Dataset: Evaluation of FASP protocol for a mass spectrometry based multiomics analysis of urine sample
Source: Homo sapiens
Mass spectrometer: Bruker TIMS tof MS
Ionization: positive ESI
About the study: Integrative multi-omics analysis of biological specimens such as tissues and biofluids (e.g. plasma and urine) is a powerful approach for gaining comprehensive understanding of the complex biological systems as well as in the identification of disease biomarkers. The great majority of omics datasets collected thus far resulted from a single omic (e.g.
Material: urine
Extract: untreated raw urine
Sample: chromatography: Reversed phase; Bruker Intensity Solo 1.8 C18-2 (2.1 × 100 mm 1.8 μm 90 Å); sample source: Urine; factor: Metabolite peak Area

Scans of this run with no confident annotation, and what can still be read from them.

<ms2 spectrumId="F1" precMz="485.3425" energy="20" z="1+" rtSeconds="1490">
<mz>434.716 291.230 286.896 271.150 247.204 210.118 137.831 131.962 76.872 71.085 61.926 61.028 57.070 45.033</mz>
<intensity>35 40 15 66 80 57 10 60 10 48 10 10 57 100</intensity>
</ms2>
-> Low-mass fragments fit 71.085 C5H11+, 61.028 C2H5O2+, 57.070 C4H9+, 45.033 C2H5O+. Formula candidates: C27H49O7+, score 0.31.

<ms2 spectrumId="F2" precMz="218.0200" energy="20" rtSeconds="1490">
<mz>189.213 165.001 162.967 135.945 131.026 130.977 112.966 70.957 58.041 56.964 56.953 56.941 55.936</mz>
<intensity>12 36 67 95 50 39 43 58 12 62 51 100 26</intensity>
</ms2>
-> Reads as inorganic or metal-containing ion. Confidence 0.65.

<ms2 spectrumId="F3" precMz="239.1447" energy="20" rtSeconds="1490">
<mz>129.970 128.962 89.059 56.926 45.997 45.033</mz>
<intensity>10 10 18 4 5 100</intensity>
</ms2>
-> Likely pentaethylene glycol, OCCOCCOCCOCCOCCO (C10H22O6, [M+H]+). A better scan would help confirm this. Confidence 0.72.
Ranked candidates for C10H22O6 [M+H]+: 0.72 pentaethylene glycol, OCCOCCOCCOCCOCCO | 0.28 other
Peaks: 45.033 = C2H5O+ (C8H18O5 lost) | 89.059 = C4H9O2+ (C6H14O4 lost)

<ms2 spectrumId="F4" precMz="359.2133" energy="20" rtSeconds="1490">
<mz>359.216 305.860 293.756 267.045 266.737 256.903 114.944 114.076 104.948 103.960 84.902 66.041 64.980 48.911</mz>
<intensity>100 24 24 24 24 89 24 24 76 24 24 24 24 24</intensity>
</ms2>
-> Ion formula probably C20H32NaO4+. A better scan would help confirm this. Much of the strong signal is not assigned to this ion.

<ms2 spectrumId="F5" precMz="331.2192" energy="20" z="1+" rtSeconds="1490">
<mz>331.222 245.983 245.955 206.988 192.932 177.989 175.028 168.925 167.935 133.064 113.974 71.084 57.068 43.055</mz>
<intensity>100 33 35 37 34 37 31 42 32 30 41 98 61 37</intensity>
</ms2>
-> Low-mass fragments fit 71.084 C5H11+, 57.068 C4H9+, 43.055 C3H7+.

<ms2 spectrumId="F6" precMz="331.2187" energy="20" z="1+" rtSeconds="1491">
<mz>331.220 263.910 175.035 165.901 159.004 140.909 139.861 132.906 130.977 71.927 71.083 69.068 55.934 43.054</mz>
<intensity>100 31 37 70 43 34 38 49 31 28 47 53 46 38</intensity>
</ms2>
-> Low-mass fragments fit 71.083 C5H11+, 69.068 C5H9+, 43.054 C3H7+.

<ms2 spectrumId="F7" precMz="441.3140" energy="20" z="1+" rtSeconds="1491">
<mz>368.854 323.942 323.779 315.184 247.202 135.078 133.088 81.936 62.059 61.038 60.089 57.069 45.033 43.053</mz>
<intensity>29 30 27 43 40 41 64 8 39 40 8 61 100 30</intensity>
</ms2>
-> Low-mass fragments fit 62.059 C2H8NO+, 57.069 C4H9+, 45.033 C2H5O+, 43.053 C3H7+.

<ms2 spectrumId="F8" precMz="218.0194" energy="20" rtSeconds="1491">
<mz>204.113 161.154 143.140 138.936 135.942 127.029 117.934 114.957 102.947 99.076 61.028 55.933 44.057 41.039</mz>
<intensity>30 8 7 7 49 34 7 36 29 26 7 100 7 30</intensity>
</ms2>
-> Reads as inorganic or metal-containing ion. A better scan would help confirm this. Confidence 0.78.

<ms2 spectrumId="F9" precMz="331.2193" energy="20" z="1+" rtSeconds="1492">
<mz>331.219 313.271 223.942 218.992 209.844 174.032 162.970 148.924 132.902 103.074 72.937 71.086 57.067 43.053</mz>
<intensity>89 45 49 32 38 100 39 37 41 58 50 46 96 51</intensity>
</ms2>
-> Low-mass fragments fit 71.086 C5H11+, 43.053 C3H7+.

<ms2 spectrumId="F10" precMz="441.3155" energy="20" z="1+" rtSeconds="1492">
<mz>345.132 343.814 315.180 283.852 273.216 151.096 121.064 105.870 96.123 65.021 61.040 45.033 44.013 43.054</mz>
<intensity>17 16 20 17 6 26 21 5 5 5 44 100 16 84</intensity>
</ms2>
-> Low-mass fragments fit 45.033 C2H5O+, 43.054 C3H7+.

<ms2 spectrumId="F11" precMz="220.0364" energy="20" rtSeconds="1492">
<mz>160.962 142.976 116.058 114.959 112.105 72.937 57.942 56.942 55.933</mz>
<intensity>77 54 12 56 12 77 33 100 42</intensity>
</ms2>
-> Reads as inorganic or metal-containing ion. Confidence 0.65.

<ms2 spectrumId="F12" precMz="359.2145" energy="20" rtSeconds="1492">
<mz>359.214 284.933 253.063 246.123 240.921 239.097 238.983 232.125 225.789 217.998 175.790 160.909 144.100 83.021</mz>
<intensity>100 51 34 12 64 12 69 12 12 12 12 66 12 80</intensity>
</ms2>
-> Ion formula probably C20H32NaO4+. A better scan would help confirm this. Much of the strong signal is not assigned to this ion.

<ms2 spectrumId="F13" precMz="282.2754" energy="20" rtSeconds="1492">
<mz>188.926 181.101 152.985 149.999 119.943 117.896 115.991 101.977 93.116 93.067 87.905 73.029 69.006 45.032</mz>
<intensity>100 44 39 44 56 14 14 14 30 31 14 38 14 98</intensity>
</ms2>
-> Low-mass fragments fit 73.029 C3H5O2+, 69.006 C2HN2O+, 45.032 C2H5O+.

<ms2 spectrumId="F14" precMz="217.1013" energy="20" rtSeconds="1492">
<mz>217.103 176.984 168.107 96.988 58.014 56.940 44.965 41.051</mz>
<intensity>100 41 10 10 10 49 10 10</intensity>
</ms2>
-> Reads as inorganic or metal-containing ion. A better scan would help confirm this. Confidence 0.78.

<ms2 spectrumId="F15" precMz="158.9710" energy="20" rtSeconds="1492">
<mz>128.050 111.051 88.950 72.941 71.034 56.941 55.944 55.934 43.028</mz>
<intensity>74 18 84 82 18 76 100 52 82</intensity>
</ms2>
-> Reads as inorganic or metal-containing ion. Confidence 0.65.

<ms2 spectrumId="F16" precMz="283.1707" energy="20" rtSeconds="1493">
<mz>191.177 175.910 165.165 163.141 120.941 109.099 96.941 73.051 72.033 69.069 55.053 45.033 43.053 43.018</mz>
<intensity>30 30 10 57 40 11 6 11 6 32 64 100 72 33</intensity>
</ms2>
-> Low-mass fragments fit 165.165 C12H21+, 69.069 C5H9+, 55.053 C4H7+, 45.033 C2H5O+, 43.053 C3H7+, 43.018 C2H3O+. Formula candidates: C16H27O2S+, score 0.41; C19H23O2+, score 0.20.

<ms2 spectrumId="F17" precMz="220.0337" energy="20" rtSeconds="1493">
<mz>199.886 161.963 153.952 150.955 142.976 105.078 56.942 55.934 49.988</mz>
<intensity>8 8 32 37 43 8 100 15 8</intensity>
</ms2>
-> Reads as inorganic or metal-containing ion. Confidence 0.65.

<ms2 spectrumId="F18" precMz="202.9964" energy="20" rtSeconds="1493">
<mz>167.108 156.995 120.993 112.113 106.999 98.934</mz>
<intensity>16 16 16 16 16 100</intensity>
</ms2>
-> Probably not a sample metabolite as such: iron adduct ion, FeC6H11O4+. A better scan would help confirm this. Confidence 0.76.

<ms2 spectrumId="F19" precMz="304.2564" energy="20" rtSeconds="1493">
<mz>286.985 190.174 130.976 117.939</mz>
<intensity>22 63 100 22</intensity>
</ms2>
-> Ion formula probably C18H35NNaO+. Another ion of the same compound would help confirm this. Much of the strong signal is not assigned to this ion.

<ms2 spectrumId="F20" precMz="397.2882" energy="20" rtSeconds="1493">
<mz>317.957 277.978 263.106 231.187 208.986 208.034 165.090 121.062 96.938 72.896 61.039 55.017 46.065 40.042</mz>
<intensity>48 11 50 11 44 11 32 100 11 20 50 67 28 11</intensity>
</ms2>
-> Low-mass fragments fit 55.017 C3H3O+, 46.065 C2H8N+.

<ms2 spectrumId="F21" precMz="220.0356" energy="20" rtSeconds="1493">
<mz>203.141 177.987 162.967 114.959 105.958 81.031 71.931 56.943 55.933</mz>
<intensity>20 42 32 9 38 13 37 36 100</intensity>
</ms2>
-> Reads as inorganic or metal-containing ion. Confidence 0.65.

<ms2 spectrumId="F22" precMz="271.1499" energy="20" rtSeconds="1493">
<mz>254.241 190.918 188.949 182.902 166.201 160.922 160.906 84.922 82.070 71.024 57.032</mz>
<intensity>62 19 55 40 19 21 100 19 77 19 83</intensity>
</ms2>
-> Low-mass fragments fit 71.024 C2H3N2O+, 57.032 C3H5O+.

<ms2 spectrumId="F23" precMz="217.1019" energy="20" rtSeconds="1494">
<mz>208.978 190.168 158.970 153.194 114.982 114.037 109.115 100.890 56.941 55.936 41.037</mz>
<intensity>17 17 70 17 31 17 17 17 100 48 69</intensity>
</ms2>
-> Reads as inorganic or metal-containing ion. A better scan would help confirm this. Confidence 0.77.

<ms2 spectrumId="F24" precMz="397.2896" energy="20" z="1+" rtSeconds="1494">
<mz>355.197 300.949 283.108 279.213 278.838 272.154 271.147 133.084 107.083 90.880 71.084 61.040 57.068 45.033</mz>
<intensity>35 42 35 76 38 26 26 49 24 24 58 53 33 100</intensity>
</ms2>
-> Low-mass fragments fit 71.084 C5H11+, 57.068 C4H9+, 45.033 C2H5O+.

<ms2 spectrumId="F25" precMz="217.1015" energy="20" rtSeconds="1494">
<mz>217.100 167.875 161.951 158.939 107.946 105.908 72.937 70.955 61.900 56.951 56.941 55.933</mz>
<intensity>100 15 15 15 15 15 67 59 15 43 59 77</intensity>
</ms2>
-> Reads as inorganic or metal-containing ion. A better scan would help confirm this. Confidence 0.78.

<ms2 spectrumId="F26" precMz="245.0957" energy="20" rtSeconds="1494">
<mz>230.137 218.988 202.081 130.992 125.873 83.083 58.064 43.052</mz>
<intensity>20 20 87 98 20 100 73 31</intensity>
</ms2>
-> Low-mass fragments fit 83.083 C6H11+, 58.064 C3H8N+.

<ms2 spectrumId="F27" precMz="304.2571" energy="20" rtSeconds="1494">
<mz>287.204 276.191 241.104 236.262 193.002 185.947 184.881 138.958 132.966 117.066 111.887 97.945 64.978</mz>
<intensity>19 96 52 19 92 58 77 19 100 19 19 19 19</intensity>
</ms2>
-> Ion formula probably C18H35NNaO+. Another ion of the same compound would help confirm this. Much of the strong signal is not assigned to this ion.

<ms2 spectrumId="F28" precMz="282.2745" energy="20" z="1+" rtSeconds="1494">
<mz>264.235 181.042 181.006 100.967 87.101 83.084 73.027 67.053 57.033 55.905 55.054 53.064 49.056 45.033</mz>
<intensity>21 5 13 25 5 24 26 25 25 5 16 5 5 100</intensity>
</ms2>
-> Ion formula probably C18H36NO+. A better scan would help confirm this. Confidence 0.77.
Peaks: 45.033 = C2H5O+ | 55.054 = C4H7+ | 57.033 = C3H5O+ | 67.053 = C5H7+ | 83.084 = C6H11+ (C12H25NO lost)

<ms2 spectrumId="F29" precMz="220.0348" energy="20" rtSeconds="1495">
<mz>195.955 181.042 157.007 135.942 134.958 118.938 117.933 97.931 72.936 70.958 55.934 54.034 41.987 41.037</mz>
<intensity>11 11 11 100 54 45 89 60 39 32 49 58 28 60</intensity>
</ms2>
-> Reads as inorganic or metal-containing ion. Confidence 0.65.
